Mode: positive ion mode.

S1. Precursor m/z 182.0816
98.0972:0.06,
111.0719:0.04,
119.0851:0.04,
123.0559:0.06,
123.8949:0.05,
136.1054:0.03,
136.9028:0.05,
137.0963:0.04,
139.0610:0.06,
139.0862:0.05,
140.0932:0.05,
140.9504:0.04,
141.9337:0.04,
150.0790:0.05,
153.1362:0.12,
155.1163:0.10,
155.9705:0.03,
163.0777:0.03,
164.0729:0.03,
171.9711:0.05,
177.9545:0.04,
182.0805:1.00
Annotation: Tentative composition C9H12NO3+. This scan alone may not settle the call. Retention 385 s.

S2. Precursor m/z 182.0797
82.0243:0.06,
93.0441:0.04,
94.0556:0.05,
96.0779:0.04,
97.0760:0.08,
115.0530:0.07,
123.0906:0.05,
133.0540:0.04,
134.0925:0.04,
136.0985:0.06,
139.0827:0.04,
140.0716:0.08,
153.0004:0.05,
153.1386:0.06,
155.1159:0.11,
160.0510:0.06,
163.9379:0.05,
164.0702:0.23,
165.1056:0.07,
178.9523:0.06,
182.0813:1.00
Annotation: Neutral losses: C3H2O3 to 96.0779. Fragments with one fitting formula: 115.0530 C9H7+. Formula: undetermined. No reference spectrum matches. Retention 418 s.

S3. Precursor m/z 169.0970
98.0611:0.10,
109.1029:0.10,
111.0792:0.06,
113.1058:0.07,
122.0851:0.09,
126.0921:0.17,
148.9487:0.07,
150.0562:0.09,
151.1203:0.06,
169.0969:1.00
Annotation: Tentative composition C8H13N2O2+. Retention 419 s.

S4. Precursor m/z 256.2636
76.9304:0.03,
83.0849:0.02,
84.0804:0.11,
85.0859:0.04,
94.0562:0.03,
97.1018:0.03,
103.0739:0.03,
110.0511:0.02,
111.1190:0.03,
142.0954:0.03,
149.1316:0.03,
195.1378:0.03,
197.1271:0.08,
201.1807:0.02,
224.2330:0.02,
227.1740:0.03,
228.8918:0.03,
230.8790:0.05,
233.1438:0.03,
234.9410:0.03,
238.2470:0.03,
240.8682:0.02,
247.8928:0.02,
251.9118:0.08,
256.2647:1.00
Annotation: Fragments with one fitting formula: 84.0804 C5H10N+, 83.0849 C6H11+. Commonly read as 84.0804 (lysine or pipecolate immonium), though other structures fit. Formula: undetermined. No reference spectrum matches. Retention 421 s.

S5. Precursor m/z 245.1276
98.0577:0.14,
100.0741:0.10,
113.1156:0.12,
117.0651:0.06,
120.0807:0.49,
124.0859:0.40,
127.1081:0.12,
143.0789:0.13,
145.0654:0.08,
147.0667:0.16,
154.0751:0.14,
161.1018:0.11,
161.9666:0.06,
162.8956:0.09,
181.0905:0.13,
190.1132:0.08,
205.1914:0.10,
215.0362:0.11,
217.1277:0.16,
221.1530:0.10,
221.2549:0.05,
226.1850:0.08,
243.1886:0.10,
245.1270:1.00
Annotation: Tentative composition C14H17N2O2+. This scan alone may not settle the call. Retention 425 s.

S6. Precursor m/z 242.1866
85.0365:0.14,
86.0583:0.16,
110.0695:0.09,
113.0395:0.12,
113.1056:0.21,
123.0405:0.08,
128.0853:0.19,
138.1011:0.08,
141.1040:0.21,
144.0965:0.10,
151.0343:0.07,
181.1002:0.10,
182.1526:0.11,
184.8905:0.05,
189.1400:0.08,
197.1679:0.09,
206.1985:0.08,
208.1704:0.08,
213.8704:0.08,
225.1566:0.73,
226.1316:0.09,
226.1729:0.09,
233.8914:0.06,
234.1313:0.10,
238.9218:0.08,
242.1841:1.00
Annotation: Tentative composition C12H24N3O2+. This scan alone may not settle the call. Retention 427 s.

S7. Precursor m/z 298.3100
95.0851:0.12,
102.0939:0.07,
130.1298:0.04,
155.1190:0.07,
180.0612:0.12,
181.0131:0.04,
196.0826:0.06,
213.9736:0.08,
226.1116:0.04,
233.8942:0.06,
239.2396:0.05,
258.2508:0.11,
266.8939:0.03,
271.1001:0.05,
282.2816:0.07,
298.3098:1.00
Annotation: Tentative composition C19H40NO+. Retention 431 s.

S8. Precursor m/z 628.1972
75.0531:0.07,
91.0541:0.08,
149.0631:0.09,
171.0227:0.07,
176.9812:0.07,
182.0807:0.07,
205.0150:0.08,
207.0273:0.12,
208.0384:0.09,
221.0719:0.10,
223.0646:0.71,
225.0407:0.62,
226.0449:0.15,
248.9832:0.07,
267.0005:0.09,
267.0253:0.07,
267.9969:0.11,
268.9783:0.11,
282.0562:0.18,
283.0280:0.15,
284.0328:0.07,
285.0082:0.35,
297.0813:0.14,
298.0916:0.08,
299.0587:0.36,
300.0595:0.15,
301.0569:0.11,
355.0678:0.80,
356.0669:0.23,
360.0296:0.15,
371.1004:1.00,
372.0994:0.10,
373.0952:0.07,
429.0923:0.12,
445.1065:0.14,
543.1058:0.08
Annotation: Likely siloxane background ion. This scan alone may not settle the call. Confidence 0.93. Retention 441 s.

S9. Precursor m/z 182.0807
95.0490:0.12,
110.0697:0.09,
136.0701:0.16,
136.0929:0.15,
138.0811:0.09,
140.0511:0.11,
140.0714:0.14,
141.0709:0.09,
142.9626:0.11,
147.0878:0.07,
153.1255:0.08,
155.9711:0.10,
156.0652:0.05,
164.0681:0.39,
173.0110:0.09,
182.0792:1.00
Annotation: Tentative composition C9H12NO3+. This scan alone may not settle the call. Retention 453 s.

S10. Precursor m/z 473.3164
119.0810:0.06,
121.0851:0.06,
149.1092:0.08,
153.0067:0.09,
173.0350:0.10 (C7H10O3P+),
174.0412:0.05,
207.1097:0.06,
229.0018:0.07,
229.0965:0.10,
229.1303:0.06,
249.0671:1.00 (C13H14O3P+),
250.0654:0.11,
270.1810:0.05,
290.0783:0.05,
305.1283:0.86 (C17H22O3P+),
306.1357:0.18 (C17H23O3P+•),
307.1416:0.05,
324.1449:0.06,
361.1454:0.09,
361.1905:0.96 (C21H30O3P+),
361.2735:0.07,
362.1794:0.13,
362.2074:0.09,
363.1825:0.11,
413.0104:0.05,
415.1737:0.06,
417.0968:0.06,
417.2532:0.88 (C25H38O3P+ loss of C4H8),
418.2632:0.28,
419.2587:0.17,
430.9099:0.09,
436.0427:0.06,
471.2119:0.06,
471.3171:0.07,
471.3704:0.07,
473.3164:0.87 (precursor)
Annotation: C29H46O3P+; most likely C29H45O3P as [M+H]+. No structure assigned. Confidence 0.86. Retention 455 s.
Possible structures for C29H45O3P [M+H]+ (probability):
- CC(C)(C)c1ccc(OP(C)(=O)Oc2ccc(C(C)(C)C)cc2C(C)(C)C)c(C(C)(C)C)c1 (0.25)
- bis(2,4-ditert-butylphenyl) methyl phosphite, COP(Oc1ccc(C(C)(C)C)cc1C(C)(C)C)Oc1ccc(C(C)(C)C)cc1C(C)(C)C (0.14)
- Cc1cc(C(C)(C)C)c(OP(O)Oc2ccc(C(C)(C)C)cc2C(C)(C)C)c(C(C)(C)C)c1 (0.11)
- none of these (0.50)

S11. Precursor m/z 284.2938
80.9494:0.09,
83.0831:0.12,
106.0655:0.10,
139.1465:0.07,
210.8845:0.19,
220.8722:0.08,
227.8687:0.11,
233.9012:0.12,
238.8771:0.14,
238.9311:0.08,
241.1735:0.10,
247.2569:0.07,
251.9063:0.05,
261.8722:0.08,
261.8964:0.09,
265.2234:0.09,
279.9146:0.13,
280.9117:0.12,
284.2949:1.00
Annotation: Tentative composition C18H38NO+. This scan alone may not settle the call. Retention 456 s.

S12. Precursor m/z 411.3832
81.0685:0.07 (C6H9+),
90.9758:0.07,
109.1000:1.00 (C8H13+),
110.1045:0.19,
127.1054:0.10,
167.0662:0.08,
188.0231:0.08,
262.1200:0.08,
267.2733:0.13,
273.1301:0.06,
300.1900:0.08,
330.0640:0.10,
346.8587:0.07,
357.1707:0.08,
362.1265:0.12
Annotation: C26H51O3+; most likely C26H50O3 as [M+H]+. No structure assigned. Confidence 0.81. Retention 461 s.
Possible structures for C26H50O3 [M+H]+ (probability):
- 4-(oxolan-2-yl)butan-2-yl octadecanoate, CCCCCCCCCCCCCCCCCC(=O)OC(C)CCC1CCCO1 (0.34)
- octyl (Z,12R)-12-hydroxyoctadec-9-enoate, CCCCCCCCOC(=O)CCCCCCCC=CCC(O)CCCCCC (0.12)
- none of these (0.54)

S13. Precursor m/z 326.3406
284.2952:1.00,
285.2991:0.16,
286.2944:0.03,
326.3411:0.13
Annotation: Tentative composition C21H44NO+. This scan alone may not settle the call. Retention 468 s.

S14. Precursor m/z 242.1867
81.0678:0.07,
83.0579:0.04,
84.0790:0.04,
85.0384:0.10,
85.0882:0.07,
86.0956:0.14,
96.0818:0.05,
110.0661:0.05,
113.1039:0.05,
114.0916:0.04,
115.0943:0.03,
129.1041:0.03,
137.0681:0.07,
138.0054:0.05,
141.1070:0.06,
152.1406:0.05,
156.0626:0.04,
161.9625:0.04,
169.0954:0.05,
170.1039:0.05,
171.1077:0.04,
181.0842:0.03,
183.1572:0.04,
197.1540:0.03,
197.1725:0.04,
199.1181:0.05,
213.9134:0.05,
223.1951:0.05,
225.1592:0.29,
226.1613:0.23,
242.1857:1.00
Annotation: Tentative composition C12H24N3O2+. This scan alone may not settle the call. Retention 475 s.

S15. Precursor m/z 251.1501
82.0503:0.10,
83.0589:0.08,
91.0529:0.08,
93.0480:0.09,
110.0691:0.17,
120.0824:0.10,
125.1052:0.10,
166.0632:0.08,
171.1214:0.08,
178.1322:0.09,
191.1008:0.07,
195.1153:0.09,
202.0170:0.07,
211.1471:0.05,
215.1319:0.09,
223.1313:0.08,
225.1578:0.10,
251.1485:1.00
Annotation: Tentative composition C12H19N4O2+. This scan alone may not settle the call. Retention 476 s.

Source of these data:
Species: Enterobacter cloacae
Acquired on: maXis 4G
Medium: tryptic soy broth
Material: culture supernatant
Extract: solid-phase extraction, methanol eluate
Data set: AMG Bloom Attack
Tags: bacteria, cultures, bloom
